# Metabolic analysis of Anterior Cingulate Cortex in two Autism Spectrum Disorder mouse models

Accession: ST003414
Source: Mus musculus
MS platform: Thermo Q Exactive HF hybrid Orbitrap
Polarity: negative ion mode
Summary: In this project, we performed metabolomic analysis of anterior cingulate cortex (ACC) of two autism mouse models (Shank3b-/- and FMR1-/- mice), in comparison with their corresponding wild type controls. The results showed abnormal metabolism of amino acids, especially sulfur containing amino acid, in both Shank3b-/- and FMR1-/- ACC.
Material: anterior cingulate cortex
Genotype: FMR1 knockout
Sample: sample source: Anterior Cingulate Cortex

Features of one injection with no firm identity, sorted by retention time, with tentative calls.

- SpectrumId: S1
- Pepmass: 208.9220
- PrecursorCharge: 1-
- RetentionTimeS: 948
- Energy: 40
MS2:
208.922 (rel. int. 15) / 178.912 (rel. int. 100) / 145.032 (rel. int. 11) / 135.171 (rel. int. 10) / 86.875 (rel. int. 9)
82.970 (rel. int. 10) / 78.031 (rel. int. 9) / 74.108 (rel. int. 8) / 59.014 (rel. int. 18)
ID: Reads as inorganic or metal-containing ion. A better scan would help confirm this.

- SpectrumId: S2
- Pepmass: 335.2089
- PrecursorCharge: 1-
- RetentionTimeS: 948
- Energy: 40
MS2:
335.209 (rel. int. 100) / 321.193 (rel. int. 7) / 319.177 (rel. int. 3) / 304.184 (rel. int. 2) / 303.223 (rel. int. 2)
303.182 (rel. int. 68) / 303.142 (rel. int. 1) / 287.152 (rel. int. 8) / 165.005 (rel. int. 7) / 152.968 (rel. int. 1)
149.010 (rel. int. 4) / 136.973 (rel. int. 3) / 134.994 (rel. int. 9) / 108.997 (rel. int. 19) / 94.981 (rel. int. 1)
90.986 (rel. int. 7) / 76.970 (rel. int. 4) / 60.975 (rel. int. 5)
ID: Ranked ion formulas (unconfirmed): C16H31O7- 0.79. Under C16H31O7-: fragment formulas: 321.193 C15H29O7-, 319.177 C15H27O7-, 303.182 C15H27O6-, 165.005 C4H5O7-, 149.010 C4H5O6-, 136.973 C2HO7-, 134.994 C3H3O6-. Mass differences fit CH4O to 303.182.

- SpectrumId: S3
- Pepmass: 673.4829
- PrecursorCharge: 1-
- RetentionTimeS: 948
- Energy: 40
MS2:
673.487 (rel. int. 31) C37H70O8P- (precursor) / 525.564 (rel. int. 4) / 302.278 (rel. int. 14) / 279.277 (rel. int. 4) / 255.234 (rel. int. 100) C16H31O2-
204.126 (rel. int. 4) / 152.997 (rel. int. 5) / 150.156 (rel. int. 4) / 134.832 (rel. int. 4) / 83.954 (rel. int. 4)
78.959 (rel. int. 12) O3P- / 68.925 (rel. int. 4)
ID: Ion formula C37H70O8P-; adduct and structure open. A better scan would help confirm this.

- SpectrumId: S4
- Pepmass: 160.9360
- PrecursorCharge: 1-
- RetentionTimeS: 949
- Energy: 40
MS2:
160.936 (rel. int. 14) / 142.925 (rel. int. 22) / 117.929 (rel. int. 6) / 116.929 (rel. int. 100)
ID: Reads as inorganic or metal-containing ion.

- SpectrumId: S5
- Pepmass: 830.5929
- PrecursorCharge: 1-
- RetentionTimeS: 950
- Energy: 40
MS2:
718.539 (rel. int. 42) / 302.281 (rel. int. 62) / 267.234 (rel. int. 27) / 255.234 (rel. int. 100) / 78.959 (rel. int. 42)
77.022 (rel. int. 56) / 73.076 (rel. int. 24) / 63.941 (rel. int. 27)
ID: Tentative composition C45H85NO10P-.

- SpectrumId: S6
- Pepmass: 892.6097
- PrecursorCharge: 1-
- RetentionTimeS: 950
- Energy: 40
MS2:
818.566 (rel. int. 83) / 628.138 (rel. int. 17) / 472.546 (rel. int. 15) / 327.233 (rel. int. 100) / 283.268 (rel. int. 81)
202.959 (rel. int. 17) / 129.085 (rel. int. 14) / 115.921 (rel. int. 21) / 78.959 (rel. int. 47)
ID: Tentative composition C50H87NO10P-. A better scan would help confirm this.

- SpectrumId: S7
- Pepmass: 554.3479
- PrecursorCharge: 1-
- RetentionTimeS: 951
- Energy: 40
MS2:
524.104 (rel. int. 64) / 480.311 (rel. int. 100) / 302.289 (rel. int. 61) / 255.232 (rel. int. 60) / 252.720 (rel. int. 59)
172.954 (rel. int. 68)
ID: Tentatively the lipid LPC 16:0 (C24H50NO7P, [M+CH3COO]-). Some main peaks are unassigned, so the spectrum may be mixed.

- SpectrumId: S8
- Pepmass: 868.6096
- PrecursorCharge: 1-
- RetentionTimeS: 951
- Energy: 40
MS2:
841.795 (rel. int. 19) / 801.550 (rel. int. 23) / 794.567 (rel. int. 100) / 555.131 (rel. int. 19) / 331.265 (rel. int. 61) C22H35O2-
305.250 (rel. int. 47) C20H33O2- / 302.292 (rel. int. 84) / 281.249 (rel. int. 58) C18H33O2- / 255.234 (rel. int. 52) C16H31O2- / 78.959 (rel. int. 39) O3P-
ID: Ion formula C48H87NO10P-; adduct and structure open. Class: Glycerophospholipids.

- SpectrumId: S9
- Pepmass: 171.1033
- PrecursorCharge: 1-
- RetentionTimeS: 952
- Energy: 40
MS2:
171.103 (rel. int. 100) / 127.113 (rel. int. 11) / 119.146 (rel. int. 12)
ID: Ion formula C9H15O3-; adduct and structure open. A better scan would help confirm this. The spectrum may be mixed.

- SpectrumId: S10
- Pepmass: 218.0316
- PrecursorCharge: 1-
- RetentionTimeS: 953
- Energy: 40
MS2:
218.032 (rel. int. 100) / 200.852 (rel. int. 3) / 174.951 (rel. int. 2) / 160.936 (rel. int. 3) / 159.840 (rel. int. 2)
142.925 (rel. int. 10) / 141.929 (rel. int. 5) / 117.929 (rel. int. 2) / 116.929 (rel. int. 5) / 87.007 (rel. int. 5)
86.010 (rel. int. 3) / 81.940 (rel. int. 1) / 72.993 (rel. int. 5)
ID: Reads as inorganic or metal-containing ion.

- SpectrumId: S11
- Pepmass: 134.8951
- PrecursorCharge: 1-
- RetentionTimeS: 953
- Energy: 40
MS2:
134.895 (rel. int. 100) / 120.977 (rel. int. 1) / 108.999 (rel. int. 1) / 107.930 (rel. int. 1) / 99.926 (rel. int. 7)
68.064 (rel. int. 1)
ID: Reads as inorganic or metal-containing ion.

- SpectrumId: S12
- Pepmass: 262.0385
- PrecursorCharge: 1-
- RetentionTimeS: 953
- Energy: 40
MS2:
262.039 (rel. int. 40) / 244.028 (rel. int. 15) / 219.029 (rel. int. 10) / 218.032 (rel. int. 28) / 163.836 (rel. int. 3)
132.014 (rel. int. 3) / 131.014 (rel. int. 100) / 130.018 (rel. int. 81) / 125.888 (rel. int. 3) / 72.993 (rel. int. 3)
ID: Reads as metal adduct ion.

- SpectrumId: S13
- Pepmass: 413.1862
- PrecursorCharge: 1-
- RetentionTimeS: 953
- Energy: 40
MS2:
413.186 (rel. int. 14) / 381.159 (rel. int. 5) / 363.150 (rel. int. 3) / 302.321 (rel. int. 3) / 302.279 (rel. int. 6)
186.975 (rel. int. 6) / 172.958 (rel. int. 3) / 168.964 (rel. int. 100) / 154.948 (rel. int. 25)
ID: Ranked ion formulas (unconfirmed): C17H33O9S- 0.20.

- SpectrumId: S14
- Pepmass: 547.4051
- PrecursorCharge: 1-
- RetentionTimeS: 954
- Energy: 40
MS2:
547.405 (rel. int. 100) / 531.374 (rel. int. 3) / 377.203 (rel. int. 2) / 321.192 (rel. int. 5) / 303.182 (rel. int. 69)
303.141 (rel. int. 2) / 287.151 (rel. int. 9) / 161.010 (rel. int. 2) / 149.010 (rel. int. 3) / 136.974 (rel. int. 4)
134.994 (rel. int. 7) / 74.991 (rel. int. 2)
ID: Ranked ion formulas (unconfirmed): C30H59O6S- 0.58. Top candidate: [M-H]- of C30H60O6S. Under C30H59O6S-: assigned ions: 531.374 C29H55O6S-, 303.182 C15H27O6-, 287.151 C14H23O6-, 134.994 C3H3O6-.

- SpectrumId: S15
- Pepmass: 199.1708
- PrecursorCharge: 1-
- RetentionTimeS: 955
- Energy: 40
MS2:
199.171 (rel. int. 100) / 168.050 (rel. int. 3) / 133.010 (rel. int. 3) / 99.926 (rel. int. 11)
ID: Ion formula C12H23O2-; adduct and structure open.
